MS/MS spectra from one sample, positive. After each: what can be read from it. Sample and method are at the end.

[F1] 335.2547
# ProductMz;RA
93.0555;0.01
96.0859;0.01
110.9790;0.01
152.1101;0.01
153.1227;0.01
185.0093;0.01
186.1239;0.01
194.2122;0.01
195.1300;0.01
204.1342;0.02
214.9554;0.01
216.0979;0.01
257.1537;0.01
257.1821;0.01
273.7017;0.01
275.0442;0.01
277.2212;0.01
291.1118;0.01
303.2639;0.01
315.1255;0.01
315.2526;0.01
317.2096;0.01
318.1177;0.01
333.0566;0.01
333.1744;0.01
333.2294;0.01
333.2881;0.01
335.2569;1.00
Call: Best ion formula, uncertain: C19H36NaO3+. Another ion of the same compound would help confirm this. Elutes at 9.9 min.

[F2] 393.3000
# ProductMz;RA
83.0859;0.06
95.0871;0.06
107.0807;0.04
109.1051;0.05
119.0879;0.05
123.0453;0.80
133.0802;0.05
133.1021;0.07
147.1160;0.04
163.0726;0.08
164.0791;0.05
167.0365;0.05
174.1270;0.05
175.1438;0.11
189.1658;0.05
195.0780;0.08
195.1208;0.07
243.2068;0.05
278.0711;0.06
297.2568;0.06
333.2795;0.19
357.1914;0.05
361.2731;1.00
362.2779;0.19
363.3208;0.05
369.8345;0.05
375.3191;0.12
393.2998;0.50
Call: Likely formula C24H40O4 ([M+H]+, ion C24H41O4+). Elutes at 9.4 min.
Peaks:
  83.0859: C6H11+
  123.0453: C7H7O2+
  133.1021: C10H13+
  147.1160: C11H15+
  297.2568: C22H33+ loss of C2H8O4
  333.2795: C22H37O2+ loss of C2H4O2
  361.2731: C23H37O3+ loss of CH4O
  393.2998: C24H41O4+ (precursor)

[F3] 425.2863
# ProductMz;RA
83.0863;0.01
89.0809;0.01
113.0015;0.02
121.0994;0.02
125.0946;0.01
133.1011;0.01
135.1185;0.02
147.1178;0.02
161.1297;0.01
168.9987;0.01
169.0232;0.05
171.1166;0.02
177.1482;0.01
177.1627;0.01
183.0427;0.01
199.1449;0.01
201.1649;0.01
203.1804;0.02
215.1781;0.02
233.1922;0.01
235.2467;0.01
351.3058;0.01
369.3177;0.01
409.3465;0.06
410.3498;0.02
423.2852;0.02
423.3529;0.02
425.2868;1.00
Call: Low-mass fragments fit 171.1166 C13H15+, 169.0232 C6H5N2O4+, 147.1178 C11H15+, 133.1011 C10H13+, 83.0863 C6H11+. Formula: undetermined. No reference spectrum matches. Elutes at 9.6 min.

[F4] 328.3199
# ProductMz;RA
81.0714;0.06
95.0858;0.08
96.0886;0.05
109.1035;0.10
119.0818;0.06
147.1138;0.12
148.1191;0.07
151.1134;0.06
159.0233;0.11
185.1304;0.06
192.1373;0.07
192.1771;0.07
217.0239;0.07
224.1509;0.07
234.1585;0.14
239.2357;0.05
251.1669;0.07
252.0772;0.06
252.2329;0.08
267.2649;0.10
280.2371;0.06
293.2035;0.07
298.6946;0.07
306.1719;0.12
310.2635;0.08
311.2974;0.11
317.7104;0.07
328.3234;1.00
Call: Composition C20H42NO2+; not identified further. This scan alone may not settle the call. Elutes at 9.7 min.

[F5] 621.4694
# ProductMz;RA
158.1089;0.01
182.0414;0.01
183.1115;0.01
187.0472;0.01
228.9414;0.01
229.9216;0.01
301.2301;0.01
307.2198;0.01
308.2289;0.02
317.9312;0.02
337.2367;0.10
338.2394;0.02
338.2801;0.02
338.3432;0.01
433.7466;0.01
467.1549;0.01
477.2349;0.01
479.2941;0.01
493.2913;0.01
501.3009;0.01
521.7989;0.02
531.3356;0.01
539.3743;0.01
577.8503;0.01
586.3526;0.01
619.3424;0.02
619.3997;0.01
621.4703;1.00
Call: Best ion formula, uncertain: C35H66NaO7+. Elutes at 9.7 min.

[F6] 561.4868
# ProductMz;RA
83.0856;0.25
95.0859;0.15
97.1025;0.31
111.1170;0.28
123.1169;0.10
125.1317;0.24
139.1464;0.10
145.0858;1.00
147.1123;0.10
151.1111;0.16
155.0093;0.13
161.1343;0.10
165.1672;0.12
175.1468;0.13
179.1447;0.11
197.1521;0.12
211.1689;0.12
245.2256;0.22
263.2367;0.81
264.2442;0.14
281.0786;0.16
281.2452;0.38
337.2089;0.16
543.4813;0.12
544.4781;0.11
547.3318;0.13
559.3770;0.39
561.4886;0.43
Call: Composition C36H65O4+; not identified further. This scan alone may not settle the call. Elutes at 9.6 min.
Peaks:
  83.0856: C6H11+
  95.0859: C7H11+
  97.1025: C7H13+
  111.1170: C8H15+
  123.1169: C9H15+
  125.1317: C9H17+
  145.0858: C7H13O3+
  151.1111: C10H15O+
  175.1468: C13H19+
  211.1689: C13H23O2+
  245.2256: C18H29+
  263.2367: C18H31O+
  543.4813: C36H63O3+ loss of H2O
  561.4886: C36H65O4+ (precursor)

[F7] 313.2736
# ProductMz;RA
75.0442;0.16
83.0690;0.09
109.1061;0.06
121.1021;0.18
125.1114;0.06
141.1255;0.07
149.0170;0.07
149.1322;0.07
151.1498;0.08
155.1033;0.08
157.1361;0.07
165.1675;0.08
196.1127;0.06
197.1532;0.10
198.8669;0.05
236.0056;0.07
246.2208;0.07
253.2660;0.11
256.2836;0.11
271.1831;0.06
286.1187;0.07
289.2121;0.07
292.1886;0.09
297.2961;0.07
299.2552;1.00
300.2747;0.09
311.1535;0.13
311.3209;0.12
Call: Likely formula C19H36O3 ([M+H]+, ion C19H37O3+). Elutes at 9.9 min.

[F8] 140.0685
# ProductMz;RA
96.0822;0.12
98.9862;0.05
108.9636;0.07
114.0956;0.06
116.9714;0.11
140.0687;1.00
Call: Best ion formula, uncertain: C5H11NNaO2+. Another ion of the same compound would help confirm this. Elutes at 10.0 min.

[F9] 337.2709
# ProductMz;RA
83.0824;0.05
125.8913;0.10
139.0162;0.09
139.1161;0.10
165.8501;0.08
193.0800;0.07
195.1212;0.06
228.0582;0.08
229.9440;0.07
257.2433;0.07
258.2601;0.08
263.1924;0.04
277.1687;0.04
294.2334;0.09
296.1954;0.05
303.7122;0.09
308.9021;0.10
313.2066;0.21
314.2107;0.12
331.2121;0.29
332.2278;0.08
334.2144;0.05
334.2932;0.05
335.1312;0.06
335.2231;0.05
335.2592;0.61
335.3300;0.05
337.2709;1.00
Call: Best ion formula, uncertain: C19H38NaO3+. Another ion of the same compound would help confirm this. Elutes at 10.0 min.

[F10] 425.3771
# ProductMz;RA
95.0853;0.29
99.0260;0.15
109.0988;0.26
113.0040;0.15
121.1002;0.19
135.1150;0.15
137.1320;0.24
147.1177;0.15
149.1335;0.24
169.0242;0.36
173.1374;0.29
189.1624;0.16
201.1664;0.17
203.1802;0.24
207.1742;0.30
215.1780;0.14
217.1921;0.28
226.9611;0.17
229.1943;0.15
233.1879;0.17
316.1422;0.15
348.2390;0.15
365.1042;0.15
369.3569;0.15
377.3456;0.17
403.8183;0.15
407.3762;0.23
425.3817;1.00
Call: Best ion formula, uncertain: C30H49O+. Some main peaks are unassigned, so the spectrum may be mixed. Elutes at 9.9 min.

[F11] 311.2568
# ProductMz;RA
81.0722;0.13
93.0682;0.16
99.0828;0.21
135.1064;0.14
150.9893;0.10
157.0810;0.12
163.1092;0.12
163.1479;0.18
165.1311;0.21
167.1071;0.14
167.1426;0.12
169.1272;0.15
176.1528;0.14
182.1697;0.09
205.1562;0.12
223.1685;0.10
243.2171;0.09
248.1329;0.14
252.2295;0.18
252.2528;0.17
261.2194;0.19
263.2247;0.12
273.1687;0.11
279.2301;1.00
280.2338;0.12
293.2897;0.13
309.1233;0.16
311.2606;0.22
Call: Best ion formula, uncertain: C19H35O3+. Some main peaks are unassigned, so the spectrum may be mixed. Elutes at 9.5 min.

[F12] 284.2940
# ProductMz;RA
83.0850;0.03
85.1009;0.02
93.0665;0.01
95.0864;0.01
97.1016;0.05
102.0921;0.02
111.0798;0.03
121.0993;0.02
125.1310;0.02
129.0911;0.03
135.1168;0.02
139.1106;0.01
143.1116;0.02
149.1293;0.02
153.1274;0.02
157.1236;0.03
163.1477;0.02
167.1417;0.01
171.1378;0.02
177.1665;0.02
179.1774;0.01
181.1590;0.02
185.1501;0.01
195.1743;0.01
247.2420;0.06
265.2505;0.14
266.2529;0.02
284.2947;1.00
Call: Composition C18H38NO+; not identified further. This scan alone may not settle the call. Elutes at 10.2 min.

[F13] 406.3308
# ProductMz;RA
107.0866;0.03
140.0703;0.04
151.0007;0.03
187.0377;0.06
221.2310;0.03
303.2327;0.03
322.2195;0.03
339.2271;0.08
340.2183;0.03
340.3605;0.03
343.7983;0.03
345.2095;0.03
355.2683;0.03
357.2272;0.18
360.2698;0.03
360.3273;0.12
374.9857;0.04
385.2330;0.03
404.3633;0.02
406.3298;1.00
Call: Best ion formula, uncertain: C25H44NO3+. This scan alone may not settle the call. Elutes at 10.3 min.

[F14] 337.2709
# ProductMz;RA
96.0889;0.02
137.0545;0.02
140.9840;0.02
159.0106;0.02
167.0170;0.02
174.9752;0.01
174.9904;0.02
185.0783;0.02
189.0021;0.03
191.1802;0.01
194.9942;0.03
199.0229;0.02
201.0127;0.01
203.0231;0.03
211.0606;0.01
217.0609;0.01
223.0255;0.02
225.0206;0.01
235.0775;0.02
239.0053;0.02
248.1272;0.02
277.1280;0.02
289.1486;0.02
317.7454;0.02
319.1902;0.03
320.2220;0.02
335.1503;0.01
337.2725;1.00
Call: Composition C19H38NaO3+; not identified further. Another ion of the same compound would help confirm this. Elutes at 9.6 min.

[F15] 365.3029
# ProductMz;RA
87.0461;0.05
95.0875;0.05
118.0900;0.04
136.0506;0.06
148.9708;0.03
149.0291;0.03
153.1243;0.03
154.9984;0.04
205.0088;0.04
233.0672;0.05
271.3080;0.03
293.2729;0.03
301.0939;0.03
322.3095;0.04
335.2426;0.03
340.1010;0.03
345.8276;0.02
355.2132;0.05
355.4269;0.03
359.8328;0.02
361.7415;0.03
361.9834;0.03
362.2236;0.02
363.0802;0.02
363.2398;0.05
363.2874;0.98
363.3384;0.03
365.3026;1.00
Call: Best ion formula, uncertain: C21H42NaO3+. This scan alone may not settle the call. Elutes at 10.1 min.

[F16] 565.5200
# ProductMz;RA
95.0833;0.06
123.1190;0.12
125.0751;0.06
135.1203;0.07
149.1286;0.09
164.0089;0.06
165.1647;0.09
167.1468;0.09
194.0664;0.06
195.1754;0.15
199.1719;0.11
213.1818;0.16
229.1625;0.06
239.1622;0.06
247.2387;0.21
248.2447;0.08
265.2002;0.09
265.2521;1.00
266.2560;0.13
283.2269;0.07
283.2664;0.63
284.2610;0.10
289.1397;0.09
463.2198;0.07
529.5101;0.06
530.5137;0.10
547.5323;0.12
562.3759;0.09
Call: Composition C36H69O4+; not identified further. Some main peaks are unassigned, so the spectrum may be mixed. Elutes at 10.2 min.

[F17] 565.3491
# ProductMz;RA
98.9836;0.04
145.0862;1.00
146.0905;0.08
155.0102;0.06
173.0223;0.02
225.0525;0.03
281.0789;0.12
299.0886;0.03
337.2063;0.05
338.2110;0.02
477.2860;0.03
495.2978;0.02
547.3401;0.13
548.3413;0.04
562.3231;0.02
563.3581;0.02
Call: Likely formula C28H53O9P ([M+H]+, ion C28H54O9P+). Elutes at 9.5 min.
Peaks:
  145.0862: C7H13O3+
  155.0102: C3H8O5P+
  547.3401: C28H52O8P+ loss of H2O

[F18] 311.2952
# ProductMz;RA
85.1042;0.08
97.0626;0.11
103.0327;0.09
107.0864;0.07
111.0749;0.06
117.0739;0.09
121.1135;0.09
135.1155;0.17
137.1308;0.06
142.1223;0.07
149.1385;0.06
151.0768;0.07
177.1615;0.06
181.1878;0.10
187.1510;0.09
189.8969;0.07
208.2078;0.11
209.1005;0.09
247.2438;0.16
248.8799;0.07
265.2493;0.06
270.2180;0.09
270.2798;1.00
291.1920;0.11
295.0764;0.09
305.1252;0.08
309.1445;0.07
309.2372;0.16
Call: Best ion formula, uncertain: C20H39O2+. Some main peaks are unassigned, so the spectrum may be mixed. Elutes at 10.1 min.

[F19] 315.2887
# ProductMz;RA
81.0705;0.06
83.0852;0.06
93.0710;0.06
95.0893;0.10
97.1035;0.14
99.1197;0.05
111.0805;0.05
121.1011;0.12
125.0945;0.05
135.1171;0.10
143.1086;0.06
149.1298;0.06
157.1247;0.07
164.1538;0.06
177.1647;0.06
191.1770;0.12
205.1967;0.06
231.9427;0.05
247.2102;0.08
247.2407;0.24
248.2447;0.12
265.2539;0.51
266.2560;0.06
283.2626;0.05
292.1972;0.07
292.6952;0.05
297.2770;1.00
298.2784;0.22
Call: Best ion formula, uncertain: C19H39O3+. Another ion of the same compound would help confirm this. Elutes at 9.6 min.
Peaks:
  81.0705: C6H9+
  83.0852: C6H11+
  93.0710: C7H9+
  111.0805: C7H11O+
  121.1011: C9H13+
  135.1171: C10H15+
  247.2407: C18H31+ loss of CH8O3
  265.2539: C18H33O+ loss of CH6O2
  283.2626: C18H35O2+ loss of CH4O
  297.2770: C19H37O2+ loss of H2O

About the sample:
Organism or sample type: Mus musculus
Mass spectrometer: maXis
Material: cecum
Data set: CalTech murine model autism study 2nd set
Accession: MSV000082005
